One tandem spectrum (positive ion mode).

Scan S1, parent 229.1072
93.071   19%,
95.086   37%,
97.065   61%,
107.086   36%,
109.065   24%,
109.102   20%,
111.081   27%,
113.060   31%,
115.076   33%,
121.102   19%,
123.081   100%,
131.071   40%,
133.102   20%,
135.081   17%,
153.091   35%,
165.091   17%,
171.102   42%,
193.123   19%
Ion formula probably C11H17O5+. Elutes at 8.5 min.
Fragment ions: 165.091 C10H13O2+ (CH2O2 + H2O lost) | 153.091 C9H13O2+ (C2H4O3 lost) | 135.081 C9H11O+ (C2H6O4 lost) | 133.102 C10H13+ (CH4O5 lost) | 131.071 C6H11O3+ (C5H6O2 lost) | 123.081 C8H11O+ | 121.102 C9H13+ | 115.076 C6H11O2+ | 113.060 C6H9O2+ | 111.081 C7H11O+ | 109.102 C8H13+ | 109.065 C7H9O+ | 107.086 C8H11+ | 97.065 C6H9O+ | 95.086 C7H11+ | 93.071 C7H9+

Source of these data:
Source given for the study: environmental samples
This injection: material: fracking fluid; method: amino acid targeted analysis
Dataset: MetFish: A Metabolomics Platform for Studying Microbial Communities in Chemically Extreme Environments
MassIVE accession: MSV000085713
